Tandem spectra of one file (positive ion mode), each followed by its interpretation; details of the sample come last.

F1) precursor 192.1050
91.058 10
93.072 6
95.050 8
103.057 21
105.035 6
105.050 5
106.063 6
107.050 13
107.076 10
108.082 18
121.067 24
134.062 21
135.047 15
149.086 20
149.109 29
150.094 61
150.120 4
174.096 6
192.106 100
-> Neutral losses: C2H2O to 150.094. Low-mass fragments fit 108.082 C7H10N+. No confident formula. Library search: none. RT 2.5 min.

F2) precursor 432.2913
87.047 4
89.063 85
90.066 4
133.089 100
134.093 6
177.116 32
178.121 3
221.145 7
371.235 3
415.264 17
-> Best ion formula, uncertain: C24H38N3O4+. This scan alone may not settle the call. RT 3.0 min.
Peak formulas, by exact mass: 415.264 = C24H35N2O4+ (NH3 lost)

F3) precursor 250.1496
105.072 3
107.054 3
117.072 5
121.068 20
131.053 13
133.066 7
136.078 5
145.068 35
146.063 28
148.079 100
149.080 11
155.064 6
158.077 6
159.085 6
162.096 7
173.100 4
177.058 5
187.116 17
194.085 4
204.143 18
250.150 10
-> Neutral losses: CH2O2 to 204.143. Candidate ion formulas, none certain: C11H24NO3S+ (91% of fragment height). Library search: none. RT 2.9 min.

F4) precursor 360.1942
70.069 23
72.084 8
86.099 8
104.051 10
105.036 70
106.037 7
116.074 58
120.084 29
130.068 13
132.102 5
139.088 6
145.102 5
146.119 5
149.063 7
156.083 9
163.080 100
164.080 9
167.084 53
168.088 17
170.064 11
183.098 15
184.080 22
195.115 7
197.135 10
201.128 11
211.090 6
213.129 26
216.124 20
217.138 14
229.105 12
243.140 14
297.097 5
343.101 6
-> Ion formula C19H26N3O4+; adduct and structure open. This scan alone may not settle the call. Some main peaks are unassigned, so the spectrum may be mixed. RT 2.8 min.

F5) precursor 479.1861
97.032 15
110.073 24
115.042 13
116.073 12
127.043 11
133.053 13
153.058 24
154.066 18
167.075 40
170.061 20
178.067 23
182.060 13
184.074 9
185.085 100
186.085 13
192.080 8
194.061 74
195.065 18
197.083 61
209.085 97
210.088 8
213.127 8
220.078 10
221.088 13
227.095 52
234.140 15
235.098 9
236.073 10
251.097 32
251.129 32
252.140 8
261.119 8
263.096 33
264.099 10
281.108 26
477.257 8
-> Candidate ion formulas, none certain: C19H31N2O12+ (97% of fragment height). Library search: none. RT 2.5 min.

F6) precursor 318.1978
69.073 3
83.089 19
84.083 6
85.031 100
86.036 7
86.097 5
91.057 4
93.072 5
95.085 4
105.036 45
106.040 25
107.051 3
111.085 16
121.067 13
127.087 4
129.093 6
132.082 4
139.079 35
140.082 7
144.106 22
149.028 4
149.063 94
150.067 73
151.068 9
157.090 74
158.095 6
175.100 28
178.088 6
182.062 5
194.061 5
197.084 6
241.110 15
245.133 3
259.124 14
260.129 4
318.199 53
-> Neutral losses: C3H9N to 259.124. Low-mass fragments fit 129.093 C7H13O2+, 84.083 C5H10N+. No confident formula. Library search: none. RT 2.6 min.

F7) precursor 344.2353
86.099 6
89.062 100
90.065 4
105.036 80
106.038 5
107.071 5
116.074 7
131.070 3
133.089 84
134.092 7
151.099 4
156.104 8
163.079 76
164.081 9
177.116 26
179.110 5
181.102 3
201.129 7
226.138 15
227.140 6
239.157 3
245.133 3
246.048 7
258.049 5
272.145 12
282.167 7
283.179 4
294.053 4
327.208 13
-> Neutral losses: NH3 to 327.208. Low-mass fragments fit 156.104 C8H14NO2+. No confident formula. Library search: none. RT 2.6 min.

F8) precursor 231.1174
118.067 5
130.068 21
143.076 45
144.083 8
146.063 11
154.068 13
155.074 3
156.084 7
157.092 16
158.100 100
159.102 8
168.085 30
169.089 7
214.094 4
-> Candidate ion formulas, none certain: C10H19N2O2S+ (81% of fragment height). If C10H19N2O2S+: fragments: 168.085 C9H14NS+, 158.100 C8H16NS+, 156.084 C8H14NS+, 154.068 C8H12NS+, 146.063 C6H12NOS+, 144.083 C10H10N+, 130.068 C6H12NS+. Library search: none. RT 2.4 min.

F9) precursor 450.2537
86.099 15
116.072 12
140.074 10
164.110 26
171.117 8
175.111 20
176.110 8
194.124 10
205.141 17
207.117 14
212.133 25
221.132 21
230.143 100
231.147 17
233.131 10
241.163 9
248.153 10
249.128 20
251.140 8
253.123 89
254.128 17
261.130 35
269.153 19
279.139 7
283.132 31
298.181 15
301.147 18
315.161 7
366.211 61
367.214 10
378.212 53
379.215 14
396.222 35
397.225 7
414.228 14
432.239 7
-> Neutral losses: 3 H2O to 396.222. Low-mass fragments fit 116.072 C5H10NO2+. No confident formula. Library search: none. RT 2.5 min.

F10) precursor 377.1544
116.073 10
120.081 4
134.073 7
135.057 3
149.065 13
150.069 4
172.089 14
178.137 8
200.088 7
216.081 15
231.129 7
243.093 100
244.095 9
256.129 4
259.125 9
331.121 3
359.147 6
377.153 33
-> Candidate ion formulas, none certain: C19H25N2O4S+ (91% of fragment height). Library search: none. RT 2.8 min.

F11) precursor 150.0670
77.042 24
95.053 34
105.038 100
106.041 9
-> Ion C7H8N3O+, likely [M+H]+ of C7H7N3O; structure open. Some main peaks are unassigned, so the spectrum may be mixed. RT 3.1 min.

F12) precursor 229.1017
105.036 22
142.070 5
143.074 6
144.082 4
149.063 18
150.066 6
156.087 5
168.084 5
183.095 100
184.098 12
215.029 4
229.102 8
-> Neutral losses: CH2O2 to 183.095. Candidate ion formulas, none certain: C10H17N2O2S+ (73% of fragment height). The first would be C10H16N2O2S as [M+H]+. If C10H17N2O2S+: fragments: 183.095 C9H15N2S+, 168.084 C9H14NS+, 149.063 C6H13O2S+, 144.082 C10H10N+, 142.070 C7H12NS+, 105.036 C4H9OS+. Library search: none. RT 2.6 min.

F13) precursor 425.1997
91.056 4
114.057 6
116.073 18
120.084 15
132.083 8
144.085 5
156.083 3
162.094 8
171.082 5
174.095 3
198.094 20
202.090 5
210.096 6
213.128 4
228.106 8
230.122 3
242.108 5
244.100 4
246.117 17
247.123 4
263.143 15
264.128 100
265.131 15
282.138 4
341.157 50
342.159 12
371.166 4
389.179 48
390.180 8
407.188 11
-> Neutral losses: H2O to 407.188, 2 H2O to 389.179. No confident formula. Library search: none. RT 2.4 min.

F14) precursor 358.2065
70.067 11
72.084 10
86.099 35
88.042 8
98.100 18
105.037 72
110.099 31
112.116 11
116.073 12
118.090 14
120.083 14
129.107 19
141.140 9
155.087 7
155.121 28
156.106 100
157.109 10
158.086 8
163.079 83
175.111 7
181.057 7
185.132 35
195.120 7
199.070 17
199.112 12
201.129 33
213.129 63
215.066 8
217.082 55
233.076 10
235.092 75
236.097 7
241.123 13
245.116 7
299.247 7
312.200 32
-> Best ion formula, uncertain: C21H28NO4+. Some main peaks are unassigned, so the spectrum may be mixed. RT 3.1 min.

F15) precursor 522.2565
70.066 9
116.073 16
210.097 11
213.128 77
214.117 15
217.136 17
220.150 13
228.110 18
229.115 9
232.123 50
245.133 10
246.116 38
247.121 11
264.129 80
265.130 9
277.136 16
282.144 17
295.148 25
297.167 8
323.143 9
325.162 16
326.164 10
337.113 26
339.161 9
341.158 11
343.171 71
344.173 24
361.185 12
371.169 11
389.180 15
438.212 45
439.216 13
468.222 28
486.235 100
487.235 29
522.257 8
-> Neutral losses: 2 H2O to 486.235, 3 H2O to 468.222. Low-mass fragments fit 116.073 C5H10NO2+, 70.066 C4H8N+. No confident formula. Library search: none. RT 2.7 min.

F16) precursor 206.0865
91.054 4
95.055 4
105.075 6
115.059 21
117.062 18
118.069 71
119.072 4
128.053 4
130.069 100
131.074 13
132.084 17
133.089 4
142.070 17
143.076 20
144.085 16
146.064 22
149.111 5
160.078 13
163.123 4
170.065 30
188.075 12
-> Neutral losses: H2O to 188.075, 2 H2O to 170.065, C2H4O2 to 146.064, CH2O2 + H2O to 142.070. Candidate ion formulas, none certain: C8H16NO3S+ (85% of fragment height). The first would be C8H15NO3S as [M+H]+. If C8H16NO3S+: main product ions: 188.075 C8H14NO2S+, 170.065 C8H12NOS+, 160.078 C7H14NOS+, 146.064 C6H12NOS+, 144.085 C7H14NS+, 142.070 C7H12NS+, 132.084 C6H14NS+, 130.069 C6H12NS+, 118.069 C5H12NS+, 115.059 C6H11S+, 105.075 C5H13S+. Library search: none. RT 3.1 min.

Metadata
Organism or sample type: Homo sapiens
Acquired on: maXis
Preparation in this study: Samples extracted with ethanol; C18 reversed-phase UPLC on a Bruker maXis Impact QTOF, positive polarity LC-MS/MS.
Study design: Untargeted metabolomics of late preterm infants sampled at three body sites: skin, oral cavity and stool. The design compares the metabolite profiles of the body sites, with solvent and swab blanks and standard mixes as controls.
Method: C18 RP-UPLC maXis Impact positive mode
Material: feces
Clinical group: healthy late preterm infant
